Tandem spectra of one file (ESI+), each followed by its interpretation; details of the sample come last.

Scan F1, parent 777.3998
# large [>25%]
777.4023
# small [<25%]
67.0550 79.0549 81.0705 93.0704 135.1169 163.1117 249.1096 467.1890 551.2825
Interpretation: Fragments with one fitting formula: 163.1117 C11H15O+, 135.1169 C10H15+, 93.0704 C7H9+, 81.0705 C6H9+, 79.0549 C6H7+. Formula: undetermined. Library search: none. Collision energy 27.5.

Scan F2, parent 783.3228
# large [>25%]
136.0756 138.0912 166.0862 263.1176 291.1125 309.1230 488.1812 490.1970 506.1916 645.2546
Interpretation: Fragments with one fitting formula: 138.0912 C8H12NO+, 136.0756 C8H10NO+. Formula: undetermined. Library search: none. Collision energy 27.5.

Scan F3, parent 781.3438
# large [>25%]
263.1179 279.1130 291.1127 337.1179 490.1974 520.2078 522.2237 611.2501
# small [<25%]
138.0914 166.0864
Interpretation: Fragments with one fitting formula: 138.0914 C8H12NO+. Formula: undetermined. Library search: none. Collision energy 27.5.

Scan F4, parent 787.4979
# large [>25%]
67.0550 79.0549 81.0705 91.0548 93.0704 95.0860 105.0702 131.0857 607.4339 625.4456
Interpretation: Neutral losses: C6H10O5 to 625.4456. Fragments with one fitting formula: 105.0702 C8H9+, 93.0704 C7H9+, 91.0548 C7H7+, 81.0705 C6H9+, 79.0549 C6H7+. Formula: undetermined. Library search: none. Collision energy 27.5.

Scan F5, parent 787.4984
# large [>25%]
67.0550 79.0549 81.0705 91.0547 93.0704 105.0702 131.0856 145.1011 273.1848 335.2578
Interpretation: Fragments with one fitting formula: 145.1011 C11H13+, 105.0702 C8H9+, 91.0547 C7H7+, 81.0705 C6H9+, 79.0549 C6H7+. Formula: undetermined. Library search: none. Collision energy 27.5.

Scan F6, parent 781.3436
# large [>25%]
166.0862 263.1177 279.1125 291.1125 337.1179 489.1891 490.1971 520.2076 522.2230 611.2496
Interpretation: Formula: undetermined. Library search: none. Collision energy 27.5.

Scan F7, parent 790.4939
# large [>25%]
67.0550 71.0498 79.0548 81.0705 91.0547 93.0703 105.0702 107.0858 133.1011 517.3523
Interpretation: Fragments with one fitting formula: 107.0858 C8H11+, 93.0703 C7H9+, 91.0547 C7H7+, 81.0705 C6H9+, 79.0548 C6H7+. Formula: undetermined. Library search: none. Collision energy 27.5.

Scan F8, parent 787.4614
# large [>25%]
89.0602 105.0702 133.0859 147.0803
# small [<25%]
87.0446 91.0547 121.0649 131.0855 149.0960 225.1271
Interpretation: Fragments with one fitting formula: 133.0859 C6H13O3+, 121.0649 C8H9O+, 105.0702 C8H9+, 91.0547 C7H7+, 89.0602 C4H9O2+. Formula: undetermined. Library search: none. Collision energy 27.5.

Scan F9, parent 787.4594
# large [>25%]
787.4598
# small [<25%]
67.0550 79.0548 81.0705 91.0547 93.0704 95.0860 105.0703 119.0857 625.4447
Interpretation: Ion formula probably C42H68NaO12+. (p = 0.59). Collision energy 27.5.

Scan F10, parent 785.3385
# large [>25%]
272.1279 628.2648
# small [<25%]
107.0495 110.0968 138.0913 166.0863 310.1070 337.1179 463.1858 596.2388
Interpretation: Fragments with one fitting formula: 138.0913 C8H12NO+, 110.0968 C7H12N+, 107.0495 C7H7O+. Formula: undetermined. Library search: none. Collision energy 27.5.

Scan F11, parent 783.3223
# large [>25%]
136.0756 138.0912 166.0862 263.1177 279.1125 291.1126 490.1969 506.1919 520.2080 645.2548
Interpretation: Fragments with one fitting formula: 136.0756 C8H10NO+. Formula: undetermined. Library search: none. Collision energy 27.5.

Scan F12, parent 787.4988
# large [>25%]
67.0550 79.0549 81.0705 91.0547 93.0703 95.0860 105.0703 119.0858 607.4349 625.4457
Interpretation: Fragments with one fitting formula: 105.0703 C8H9+, 93.0703 C7H9+, 91.0547 C7H7+, 81.0705 C6H9+, 79.0549 C6H7+. Formula: undetermined. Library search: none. Collision energy 27.5.

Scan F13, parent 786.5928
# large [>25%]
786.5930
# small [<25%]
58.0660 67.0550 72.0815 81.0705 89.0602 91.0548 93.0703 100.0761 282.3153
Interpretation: Fragments with one fitting formula: 100.0761 C5H10NO+, 91.0548 C7H7+, 89.0602 C4H9O2+, 81.0705 C6H9+, 72.0815 C4H10N+. Formula: undetermined. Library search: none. Collision energy 27.5.

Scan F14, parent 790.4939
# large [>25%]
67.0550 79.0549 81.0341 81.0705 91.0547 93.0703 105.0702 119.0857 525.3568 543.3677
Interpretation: Fragments with one fitting formula: 105.0702 C8H9+, 93.0703 C7H9+, 91.0547 C7H7+, 81.0705 C6H9+, 79.0549 C6H7+. Formula: undetermined. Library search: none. Collision energy 27.5.

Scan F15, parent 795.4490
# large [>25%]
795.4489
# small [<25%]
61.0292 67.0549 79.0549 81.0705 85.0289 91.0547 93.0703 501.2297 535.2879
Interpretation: Fragments with one fitting formula: 93.0703 C7H9+, 91.0547 C7H7+, 85.0289 C4H5O2+, 81.0705 C6H9+, 79.0549 C6H7+. Formula: undetermined. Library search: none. Collision energy 27.5.

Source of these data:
Species named by the depositors: Cucurbita moschata
Instrument: Q Exactive
Title: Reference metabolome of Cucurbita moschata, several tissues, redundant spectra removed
